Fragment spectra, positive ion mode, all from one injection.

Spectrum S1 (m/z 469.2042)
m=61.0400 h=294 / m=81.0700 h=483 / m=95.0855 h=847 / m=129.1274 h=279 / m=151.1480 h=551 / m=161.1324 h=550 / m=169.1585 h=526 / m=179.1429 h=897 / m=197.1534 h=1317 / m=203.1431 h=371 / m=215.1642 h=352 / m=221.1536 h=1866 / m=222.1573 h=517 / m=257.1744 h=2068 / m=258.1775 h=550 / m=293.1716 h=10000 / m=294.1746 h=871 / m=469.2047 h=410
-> Ion formula probably C21H34NaO10+. Observed at 3.6 min.
Assigned peaks: m/z 81.0700 C6H9+; m/z 95.0855 C7H11+; m/z 151.1480 C11H19+; m/z 161.1324 C12H17+; m/z 169.1585 C11H21O+; m/z 179.1429 C12H19O+; m/z 197.1534 C12H21O2+; m/z 221.1536 C14H21O2+; m/z 257.1744 C14H25O4+; m/z 293.1716 C15H26NaO4+; m/z 469.2047 C21H34NaO10+ precursor

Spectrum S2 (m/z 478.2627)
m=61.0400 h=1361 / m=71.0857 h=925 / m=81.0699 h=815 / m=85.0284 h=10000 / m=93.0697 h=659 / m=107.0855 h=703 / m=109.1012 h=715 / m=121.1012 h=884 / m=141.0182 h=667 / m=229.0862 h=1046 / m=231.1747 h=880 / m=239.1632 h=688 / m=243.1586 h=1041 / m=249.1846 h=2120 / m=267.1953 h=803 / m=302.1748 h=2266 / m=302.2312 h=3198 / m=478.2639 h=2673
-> Ion formula probably C22H40NO10+. A better scan would help confirm this. Observed at 3.7 min.
Assigned peaks: m/z 71.0857 C5H11+; m/z 81.0699 C6H9+; m/z 85.0284 C4H5O2+; m/z 93.0697 C7H9+; m/z 107.0855 C8H11+; m/z 109.1012 C8H13+; m/z 121.1012 C9H13+; m/z 141.0182 C6H5O4+; m/z 229.0862 C14H13O3+; m/z 231.1747 C16H23O+; m/z 239.1632 C14H23O3+; m/z 243.1586 C13H23O4+; m/z 249.1846 C16H25O2+; m/z 267.1953 C16H27O3+; m/z 302.2312 C16H32NO4+; m/z 478.2639 C22H40NO10+ precursor

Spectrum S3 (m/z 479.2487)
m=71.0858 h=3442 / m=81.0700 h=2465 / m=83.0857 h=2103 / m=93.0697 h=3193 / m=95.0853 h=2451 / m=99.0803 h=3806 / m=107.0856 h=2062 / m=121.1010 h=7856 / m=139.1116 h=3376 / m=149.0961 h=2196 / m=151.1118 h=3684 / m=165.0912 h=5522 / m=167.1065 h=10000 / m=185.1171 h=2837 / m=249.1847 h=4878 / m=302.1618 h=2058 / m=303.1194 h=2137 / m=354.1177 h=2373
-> Ion C22H39O11+, likely [M+H]+ of C22H38O11; structure open. Observed at 3.5 min.
Assigned peaks: m/z 71.0858 C5H11+; m/z 81.0700 C6H9+; m/z 83.0857 C6H11+; m/z 93.0697 C7H9+; m/z 95.0853 C7H11+; m/z 99.0803 C6H11O+; m/z 107.0856 C8H11+; m/z 121.1010 C9H13+; m/z 139.1116 C9H15O+; m/z 149.0961 C10H13O+; m/z 151.1118 C10H15O+; m/z 165.0912 C10H13O2+; m/z 167.1065 C10H15O2+; m/z 185.1171 C10H17O3+; m/z 249.1847 C16H25O2+

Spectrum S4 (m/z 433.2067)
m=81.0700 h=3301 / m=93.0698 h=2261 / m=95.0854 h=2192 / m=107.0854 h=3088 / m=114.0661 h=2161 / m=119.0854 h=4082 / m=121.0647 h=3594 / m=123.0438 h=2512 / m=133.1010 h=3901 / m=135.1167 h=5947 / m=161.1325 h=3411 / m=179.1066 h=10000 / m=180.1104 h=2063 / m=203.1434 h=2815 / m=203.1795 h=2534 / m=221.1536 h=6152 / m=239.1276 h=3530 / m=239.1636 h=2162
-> Ion formula probably C20H33O10+. A better scan would help confirm this. Observed at 3.6 min.
Assigned peaks: m/z 81.0700 C6H9+; m/z 93.0698 C7H9+; m/z 95.0854 C7H11+; m/z 107.0854 C8H11+; m/z 119.0854 C9H11+; m/z 121.0647 C8H9O+; m/z 123.0438 C7H7O2+; m/z 133.1010 C10H13+; m/z 135.1167 C10H15+; m/z 161.1325 C12H17+; m/z 179.1066 C11H15O2+; m/z 203.1434 C14H19O+; m/z 203.1795 C15H23+; m/z 221.1536 C14H21O2+; m/z 239.1276 C13H19O4+; m/z 239.1636 C14H23O3+

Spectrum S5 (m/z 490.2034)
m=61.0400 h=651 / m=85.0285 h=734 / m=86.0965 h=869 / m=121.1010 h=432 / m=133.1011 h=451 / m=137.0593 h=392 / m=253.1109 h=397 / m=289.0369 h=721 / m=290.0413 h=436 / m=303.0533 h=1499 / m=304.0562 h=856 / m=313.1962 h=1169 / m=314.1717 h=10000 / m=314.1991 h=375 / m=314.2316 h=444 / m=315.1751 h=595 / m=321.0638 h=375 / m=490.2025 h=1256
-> Mass differences fit C6H8O6 to 314.1717. Small ions: 86.0965 C5H12N+, 85.0285 C4H5O2+. Observed at 3.7 min.

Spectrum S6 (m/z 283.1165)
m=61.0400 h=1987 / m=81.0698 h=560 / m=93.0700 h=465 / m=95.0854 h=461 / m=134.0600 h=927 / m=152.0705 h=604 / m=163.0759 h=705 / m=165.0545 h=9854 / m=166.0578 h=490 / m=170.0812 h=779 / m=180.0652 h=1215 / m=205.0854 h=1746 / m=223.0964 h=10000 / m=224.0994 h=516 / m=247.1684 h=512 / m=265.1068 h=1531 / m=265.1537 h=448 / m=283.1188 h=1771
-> Ion C14H19O6+, likely [M+H]+ of C14H18O6; structure open. Observed at 3.7 min.
Assigned peaks: m/z 81.0698 C6H9+; m/z 93.0700 C7H9+; m/z 95.0854 C7H11+; m/z 163.0759 C10H11O2+; m/z 165.0545 C9H9O3+; m/z 205.0854 C12H13O3+; m/z 223.0964 C12H15O4+; m/z 265.1068 C14H17O5+; m/z 283.1188 C14H19O6+ precursor
Possible structures for C14H18O6 [M+H]+ (probability): 3-carboxy-4-methyl-5-(4-oxopentyl)-2-furanpropanoic acid, CC(=O)CCCc1oc(CCC(=O)O)c(C(=O)O)c1C: 11%; not listed: 89%

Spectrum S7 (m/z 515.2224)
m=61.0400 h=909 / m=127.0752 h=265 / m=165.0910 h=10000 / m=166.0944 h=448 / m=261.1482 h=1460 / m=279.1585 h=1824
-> Ranked ion formulas (unconfirmed): C23H35N2O11+, score 0.66. Assuming C23H35N2O11+: main product ions: 279.1585 C16H23O4+, 261.1482 C16H21O3+, 165.0910 C10H13O2+. Observed at 3.7 min.

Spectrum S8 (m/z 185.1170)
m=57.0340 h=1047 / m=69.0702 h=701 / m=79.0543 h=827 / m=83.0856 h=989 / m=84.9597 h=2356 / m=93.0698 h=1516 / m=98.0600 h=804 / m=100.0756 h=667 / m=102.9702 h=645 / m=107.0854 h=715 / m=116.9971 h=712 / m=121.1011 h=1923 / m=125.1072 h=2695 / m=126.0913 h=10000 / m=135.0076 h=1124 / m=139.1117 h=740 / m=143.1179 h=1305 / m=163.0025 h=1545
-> Composition C10H17O3+; not identified further. A better scan would help confirm this. Much of the strong signal is not assigned to this ion. Observed at 3.5 min.

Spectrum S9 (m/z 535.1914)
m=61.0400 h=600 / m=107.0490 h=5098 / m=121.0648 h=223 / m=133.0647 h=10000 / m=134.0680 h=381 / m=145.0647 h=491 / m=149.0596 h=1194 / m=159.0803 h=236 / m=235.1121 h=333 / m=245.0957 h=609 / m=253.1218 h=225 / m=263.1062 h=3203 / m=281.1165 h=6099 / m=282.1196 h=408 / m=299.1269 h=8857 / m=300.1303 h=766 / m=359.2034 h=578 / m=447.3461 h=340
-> [2M+H]+ of C13H17NO3S; best candidate, uncertain: N-phenylacetyl-methionine, CSCCC(NC(=O)Cc1ccccc1)C(=O)O. Another ion of the same compound would help confirm this. Observed at 3.5 min.
Assigned peaks: m/z 107.0490 C7H7O+; m/z 133.0647 C9H9O+; m/z 145.0647 C10H9O+; m/z 149.0596 C9H9O2+; m/z 359.2034 C22H31O2S+

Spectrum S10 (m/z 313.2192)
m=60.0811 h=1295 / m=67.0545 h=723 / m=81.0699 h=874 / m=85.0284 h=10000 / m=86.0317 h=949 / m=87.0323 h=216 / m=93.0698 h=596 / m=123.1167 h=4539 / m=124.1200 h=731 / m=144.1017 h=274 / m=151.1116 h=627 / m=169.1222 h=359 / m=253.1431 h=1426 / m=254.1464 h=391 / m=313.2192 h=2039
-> Ion formula probably C17H30NO4+. The selected precursor is its M+1 isotope peak. Observed at 3.6 min.

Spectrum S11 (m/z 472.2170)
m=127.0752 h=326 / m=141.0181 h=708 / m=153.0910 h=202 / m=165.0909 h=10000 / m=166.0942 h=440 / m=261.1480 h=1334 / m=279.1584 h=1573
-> [M+NH4]+ of C22H30O10; probably alpha-CEHC glucuronide, Cc1c(C)c2c(c(C)c1OC1OC(C(=O)O)C(O)C(O)C1O)CCC(C)(CCC(=O)O)O2 or a near isomer. Likely class: Organooxygen compounds. Observed at 3.6 min.
Assigned peaks: m/z 141.0181 C6H5O4+; m/z 165.0909 C10H13O2+; m/z 261.1480 C16H21O3+; m/z 279.1584 C16H23O4+
Possible structures for C22H30O10 [M+NH4]+ (probability): alpha-CEHC glucuronide, Cc1c(C)c2c(c(C)c1OC1OC(C(=O)O)C(O)C(O)C1O)CCC(C)(CCC(=O)O)O2: 36%; not listed: 64%

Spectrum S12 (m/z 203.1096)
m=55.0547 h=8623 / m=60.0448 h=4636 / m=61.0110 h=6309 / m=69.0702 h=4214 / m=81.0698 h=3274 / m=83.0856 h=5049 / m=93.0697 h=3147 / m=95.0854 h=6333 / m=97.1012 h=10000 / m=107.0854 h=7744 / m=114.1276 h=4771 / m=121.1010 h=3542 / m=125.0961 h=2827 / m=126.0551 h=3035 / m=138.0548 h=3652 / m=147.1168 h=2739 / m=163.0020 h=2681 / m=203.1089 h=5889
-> Small ions: 125.0961 C8H13O+, 97.1012 C7H13+, 95.0854 C7H11+, 83.0856 C6H11+, 81.0698 C6H9+, 69.0702 C5H9+, 55.0547 C4H7+. Observed at 3.5 min.

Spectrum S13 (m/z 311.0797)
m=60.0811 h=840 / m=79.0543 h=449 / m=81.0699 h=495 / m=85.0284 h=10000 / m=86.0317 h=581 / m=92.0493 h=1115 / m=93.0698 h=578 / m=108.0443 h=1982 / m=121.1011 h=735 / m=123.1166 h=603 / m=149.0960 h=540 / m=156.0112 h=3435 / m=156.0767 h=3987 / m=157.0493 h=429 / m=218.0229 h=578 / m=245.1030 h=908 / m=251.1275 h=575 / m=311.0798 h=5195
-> [M+H]+ of C12H14N4O4S; best candidate, uncertain: Sulfadimethoxine, COc1cc(NS(=O)(=O)c2ccc(N)cc2)nc(OC)n1. Likely class: Benzene and substituted derivatives. Observed at 3.6 min.
Assigned peaks: m/z 60.0811 C3H10N+; m/z 79.0543 C6H7+; m/z 81.0699 C6H9+; m/z 85.0284 C4H5O2+; m/z 92.0493 C6H6N+; m/z 93.0698 C7H9+; m/z 108.0443 C6H6NO+; m/z 121.1011 C9H13+; m/z 123.1166 C9H15+; m/z 149.0960 C10H13O+; m/z 156.0112 C6H6NO2S+; m/z 156.0767 C6H10N3O2+; m/z 157.0493 C7H9O4+; m/z 218.0229 C6H8N3O4S+; m/z 245.1030 C12H13N4O2+; m/z 311.0798 C12H15N4O4S+ precursor
Possible structures for C12H14N4O4S [M+H]+ (probability): Sulfadimethoxine, COc1cc(NS(=O)(=O)c2ccc(N)cc2)nc(OC)n1: 59%; sulphamoprine, COc1cc(OC)nc(NS(=O)(=O)c2ccc(N)cc2)n1: 15%; Sulfadoxine, COc1ncnc(NS(=O)(=O)c2ccc(N)cc2)c1OC: 10%; not listed: 16%

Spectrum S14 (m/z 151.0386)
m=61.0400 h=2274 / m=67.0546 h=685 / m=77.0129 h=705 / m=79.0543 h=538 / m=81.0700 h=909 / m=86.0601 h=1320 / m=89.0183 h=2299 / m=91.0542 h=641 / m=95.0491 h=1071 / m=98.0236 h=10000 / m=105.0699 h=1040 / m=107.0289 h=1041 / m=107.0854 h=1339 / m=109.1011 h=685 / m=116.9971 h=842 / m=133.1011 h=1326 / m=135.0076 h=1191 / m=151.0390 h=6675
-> Ion formula probably C8H7O3+. Much of the strong signal is not assigned to this ion. Observed at 3.7 min.

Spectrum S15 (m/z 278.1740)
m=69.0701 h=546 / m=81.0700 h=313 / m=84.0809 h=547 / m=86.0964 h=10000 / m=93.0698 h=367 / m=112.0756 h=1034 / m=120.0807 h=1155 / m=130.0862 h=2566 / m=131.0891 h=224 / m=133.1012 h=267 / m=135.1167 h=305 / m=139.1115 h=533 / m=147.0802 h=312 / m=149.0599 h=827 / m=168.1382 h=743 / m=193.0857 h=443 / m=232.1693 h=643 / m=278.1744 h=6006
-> [M+H]+ of C16H23NO3; a weak lead is O=C(CCCCc1ccc(O)c(O)c1)N1CCCCC1 or something close to it. Observed at 3.5 min.
Assigned peaks: m/z 69.0701 C5H9+; m/z 84.0809 C5H10N+; m/z 86.0964 C5H12N+; m/z 112.0756 C6H10NO+; m/z 120.0807 C8H10N+; m/z 130.0862 C6H12NO2+; m/z 139.1115 C9H15O+; m/z 149.0599 C9H9O2+; m/z 168.1382 C10H18NO+; m/z 193.0857 C11H13O3+; m/z 232.1693 C15H22NO+; m/z 278.1744 C16H24NO3+ precursor
Possible structures for C16H23NO3 [M+H]+ (probability): O=C(CCCCc1ccc(O)c(O)c1)N1CCCCC1: 43%; not listed: 57%

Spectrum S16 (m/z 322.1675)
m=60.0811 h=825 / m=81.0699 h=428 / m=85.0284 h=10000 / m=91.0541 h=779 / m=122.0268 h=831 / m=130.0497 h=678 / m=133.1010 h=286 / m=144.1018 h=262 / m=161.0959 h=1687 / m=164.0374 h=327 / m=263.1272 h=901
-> Ranked ion formulas (unconfirmed): C14H28NO5S+, score 0.79. If right, neutral C14H27NO5S, [M+H]+. Assuming C14H28NO5S+: fragment formulas: 161.0959 C11H13O+, 130.0497 C5H8NO3+, 122.0268 C3H8NO2S+, 91.0541 C7H7+, 85.0284 C4H5O2+, 81.0699 C6H9+, 60.0811 C3H10N+. Observed at 3.6 min.

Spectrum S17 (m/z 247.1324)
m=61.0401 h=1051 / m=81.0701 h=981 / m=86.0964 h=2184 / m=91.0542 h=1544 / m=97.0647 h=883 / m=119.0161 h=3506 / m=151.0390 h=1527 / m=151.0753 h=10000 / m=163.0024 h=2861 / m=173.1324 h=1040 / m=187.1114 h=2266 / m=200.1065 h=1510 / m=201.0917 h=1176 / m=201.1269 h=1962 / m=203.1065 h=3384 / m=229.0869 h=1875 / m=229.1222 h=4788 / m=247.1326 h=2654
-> Mass differences fit H2O to 229.1222, CH2O2 to 201.1269, C2H6O to 201.0917, C2H4O2 to 187.1114. Small ions: 173.1324 C13H17+, 97.0647 C6H9O+, 91.0542 C7H7+, 86.0964 C5H12N+, 81.0701 C6H9+. Often a marker: 91.0542 (benzyl or tropylium), 86.0964 (leucine or isoleucine immonium); isomers are possible. Observed at 3.6 min.

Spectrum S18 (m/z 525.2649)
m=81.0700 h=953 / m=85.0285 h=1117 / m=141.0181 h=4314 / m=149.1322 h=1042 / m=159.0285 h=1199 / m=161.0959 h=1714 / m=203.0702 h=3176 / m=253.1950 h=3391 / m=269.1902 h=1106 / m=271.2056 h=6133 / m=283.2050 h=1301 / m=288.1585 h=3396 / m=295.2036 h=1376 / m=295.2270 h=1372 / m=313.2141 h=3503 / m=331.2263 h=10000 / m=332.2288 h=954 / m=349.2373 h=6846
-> [M+H]+ of C27H40O10; a weak lead is CC12CC(=O)C3C(CCC4CC(O)CCC43C)C1CCC2C(=O)COC1OC(C(=O)O)C(O)C(O)C1O or something close to it. Observed at 3.7 min.
Assigned peaks: m/z 81.0700 C6H9+; m/z 85.0285 C4H5O2+; m/z 141.0181 C6H5O4+; m/z 149.1322 C11H17+; m/z 159.0285 C6H7O5+; m/z 161.0959 C11H13O+; m/z 203.0702 C12H11O3+; m/z 253.1950 C19H25+; m/z 269.1902 C19H25O+; m/z 271.2056 C19H27O+; m/z 283.2050 C20H27O+; m/z 295.2270 C18H31O3+; m/z 331.2263 C21H31O3+; m/z 349.2373 C21H33O4+
Possible structures for C27H40O10 [M+H]+ (probability): CC12CC(=O)C3C(CCC4CC(O)CCC43C)C1CCC2C(=O)COC1OC(C(=O)O)C(O)C(O)C1O: 28%; not listed: 72%

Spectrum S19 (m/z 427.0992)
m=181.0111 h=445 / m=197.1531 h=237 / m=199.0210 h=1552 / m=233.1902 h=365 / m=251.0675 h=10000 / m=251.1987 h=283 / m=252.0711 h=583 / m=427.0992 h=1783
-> [M+Na]+ of C20H20O9; a weak lead is Resveratrol-3-O-glucuronide, O=C(O)C1OC(Oc2cc(O)cc(C=Cc3ccc(O)cc3)c2)C(O)C(O)C1O or something close to it. Observed at 3.7 min.
Assigned peaks: m/z 181.0111 C6H6NaO5+; m/z 199.0210 C6H8NaO6+; m/z 251.0675 C14H12NaO3+; m/z 427.0992 C20H20NaO9+ precursor
Possible structures for C20H20O9 [M+Na]+ (probability): Resveratrol-3-O-glucuronide, O=C(O)C1OC(Oc2cc(O)cc(C=Cc3ccc(O)cc3)c2)C(O)C(O)C1O: 52%; Resveratrol 4'-O-glucuronide, O=C(O)C1OC(Oc2ccc(C=Cc3cc(O)cc(O)c3)cc2)C(O)C(O)C1O: 17%; not listed: 31%

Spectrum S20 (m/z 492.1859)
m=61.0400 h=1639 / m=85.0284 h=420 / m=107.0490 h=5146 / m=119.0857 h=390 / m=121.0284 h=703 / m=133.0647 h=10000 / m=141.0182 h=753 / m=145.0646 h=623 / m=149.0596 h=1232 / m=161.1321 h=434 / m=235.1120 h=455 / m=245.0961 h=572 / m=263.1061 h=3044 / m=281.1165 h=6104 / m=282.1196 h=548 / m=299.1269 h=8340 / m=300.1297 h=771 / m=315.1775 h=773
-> [M+NH4]+ of C24H26O10; a weak lead is Enterolactone 3''-glucuronide, O=C1OCC(Cc2cccc(OC3OC(C(=O)O)C(O)C(O)C3O)c2)C1Cc1cccc(O)c1 or something close to it. Likely class: Lignan glycosides. Observed at 3.5 min.
Assigned peaks: m/z 85.0284 C4H5O2+; m/z 107.0490 C7H7O+; m/z 121.0284 C7H5O2+; m/z 133.0647 C9H9O+; m/z 141.0182 C6H5O4+; m/z 145.0646 C10H9O+; m/z 149.0596 C9H9O2+; m/z 161.1321 C12H17+; m/z 235.1120 C17H15O+; m/z 245.0961 C18H13O+; m/z 263.1061 C18H15O2+; m/z 281.1165 C18H17O3+; m/z 299.1269 C18H19O4+
Possible structures for C24H26O10 [M+NH4]+ (probability): Enterolactone 3''-glucuronide, O=C1OCC(Cc2cccc(OC3OC(C(=O)O)C(O)C(O)C3O)c2)C1Cc1cccc(O)c1: 26%; Enterolactone 3'-glucuronide, O=C1OCC(Cc2cccc(O)c2)C1Cc1cccc(OC2OC(C(=O)O)C(O)C(O)C2O)c1: 24%; not listed: 50%

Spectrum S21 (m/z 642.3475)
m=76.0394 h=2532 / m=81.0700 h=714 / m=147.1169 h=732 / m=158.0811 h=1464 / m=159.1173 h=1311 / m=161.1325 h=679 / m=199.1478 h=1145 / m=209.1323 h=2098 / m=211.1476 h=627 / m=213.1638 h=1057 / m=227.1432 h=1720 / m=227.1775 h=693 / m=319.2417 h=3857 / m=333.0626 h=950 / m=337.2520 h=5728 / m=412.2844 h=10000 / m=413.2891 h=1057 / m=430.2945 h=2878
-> [M+H]+ of C32H51NO12; a weak lead is CC(CCC(=O)NCC(=O)O)C1CCC2C3C(O)CC4CC(OC5OC(C(=O)O)C(O)C(O)C5O)CCC4(C)C3CC(O)C12C or something close to it. Observed at 3.6 min.
Assigned peaks: m/z 76.0394 C2H6NO2+; m/z 81.0700 C6H9+; m/z 147.1169 C11H15+; m/z 158.0811 C7H12NO3+; m/z 159.1173 C12H15+; m/z 161.1325 C12H17+; m/z 199.1478 C15H19+; m/z 209.1323 C16H17+; m/z 211.1476 C16H19+; m/z 213.1638 C16H21+; m/z 227.1432 C16H19O+; m/z 319.2417 C24H31+; m/z 337.2520 C24H33O+; m/z 412.2844 C26H38NO3+; m/z 430.2945 C26H40NO4+
Possible structures for C32H51NO12 [M+H]+ (probability): CC(CCC(=O)NCC(=O)O)C1CCC2C3C(O)CC4CC(OC5OC(C(=O)O)C(O)C(O)C5O)CCC4(C)C3CC(O)C12C: 19%; CC(CCC(=O)NCC(=O)O)C1CCC2C3CCC4CC(OC5OC(C(=O)O)C(O)C(O)C5O)CC(O)C4(C)C3CC(O)C12C: 4%; CC(CCC(=O)NCC(=O)O)C1CCC2C3C(O)CC4CC(O)CCC4(C)C3CC(OC3OC(C(=O)O)C(O)C(O)C3O)C12C (in silico): 3%; not listed: 74%

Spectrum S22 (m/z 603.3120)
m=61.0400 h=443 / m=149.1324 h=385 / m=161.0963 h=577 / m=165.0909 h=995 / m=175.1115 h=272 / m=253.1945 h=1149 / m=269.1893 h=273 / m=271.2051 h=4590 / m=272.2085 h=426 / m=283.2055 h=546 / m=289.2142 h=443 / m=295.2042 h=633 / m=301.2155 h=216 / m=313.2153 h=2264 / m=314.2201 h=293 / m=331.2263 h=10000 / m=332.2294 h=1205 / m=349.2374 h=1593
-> Ranked ion formulas (unconfirmed): C28H47N2O12+, score 0.24. Observed at 3.5 min.

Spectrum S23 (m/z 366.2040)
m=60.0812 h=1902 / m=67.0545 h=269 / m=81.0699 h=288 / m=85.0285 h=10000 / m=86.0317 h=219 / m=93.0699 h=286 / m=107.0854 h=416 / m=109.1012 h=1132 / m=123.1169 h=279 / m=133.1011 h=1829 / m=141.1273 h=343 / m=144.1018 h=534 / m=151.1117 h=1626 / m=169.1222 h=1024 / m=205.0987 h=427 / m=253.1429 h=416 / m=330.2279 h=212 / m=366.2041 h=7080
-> Small ions: 169.1222 C10H17O2+, 151.1117 C10H15O+, 144.1018 C7H14NO2+, 133.1011 C10H13+, 109.1012 C8H13+, 85.0285 C4H5O2+, 60.0812 C3H10N+. Often a marker: 85.0285 (the acylcarnitine marker); isomers are possible. Observed at 3.7 min.

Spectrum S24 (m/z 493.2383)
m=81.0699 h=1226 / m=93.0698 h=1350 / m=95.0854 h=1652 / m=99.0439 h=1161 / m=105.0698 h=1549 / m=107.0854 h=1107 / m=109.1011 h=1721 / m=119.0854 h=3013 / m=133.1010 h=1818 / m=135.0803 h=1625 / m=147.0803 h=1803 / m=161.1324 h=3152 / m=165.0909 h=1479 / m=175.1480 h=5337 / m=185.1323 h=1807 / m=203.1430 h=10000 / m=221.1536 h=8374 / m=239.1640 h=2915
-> Ranked ion formulas (unconfirmed): C21H37N2O11+, score 0.52. Assuming C21H37N2O11+: peaks explained: 239.1640 C14H23O3+, 221.1536 C14H21O2+, 203.1430 C14H19O+, 185.1323 C14H17+, 175.1480 C13H19+, 165.0909 C10H13O2+, 161.1324 C12H17+, 147.0803 C10H11O+, 135.0803 C9H11O+, 133.1010 C10H13+, 119.0854 C9H11+, 109.1011 C8H13+, 107.0854 C8H11+, 105.0698 C8H9+, 99.0439 C5H7O2+, 95.0854 C7H11+, 93.0698 C7H9+, 81.0699 C6H9+. Observed at 3.6 min.

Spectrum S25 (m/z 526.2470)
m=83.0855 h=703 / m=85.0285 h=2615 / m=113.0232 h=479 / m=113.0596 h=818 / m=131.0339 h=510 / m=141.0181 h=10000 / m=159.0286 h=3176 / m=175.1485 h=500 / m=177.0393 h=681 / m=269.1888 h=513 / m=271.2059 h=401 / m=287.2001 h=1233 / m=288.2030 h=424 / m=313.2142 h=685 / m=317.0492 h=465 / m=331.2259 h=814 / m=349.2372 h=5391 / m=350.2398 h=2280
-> Ion C22H40NO13+, likely [M+NH4]+ of C22H36O13; structure open. A better scan would help confirm this. Observed at 3.7 min.
Assigned peaks: m/z 83.0855 C6H11+; m/z 85.0285 C4H5O2+; m/z 113.0232 C5H5O3+; m/z 113.0596 C6H9O2+; m/z 131.0339 C5H7O4+; m/z 141.0181 C6H5O4+; m/z 159.0286 C6H7O5+; m/z 175.1485 C13H19+; m/z 177.0393 C6H9O6+; m/z 269.1888 C19H25O+; m/z 271.2059 C19H27O+; m/z 287.2001 C19H27O2+; m/z 331.2259 C21H31O3+; m/z 349.2372 C21H33O4+

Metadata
Organism or sample type: Homo sapiens
Instrument: Q Exactive
Method: C18 RP-UHPLC, positive mode, Q Exactive
Material: urine
Clinical group: no diabetes, overweight
Title: IIN - Seed Urine Data
Tags: Urine, Diabetes, Human
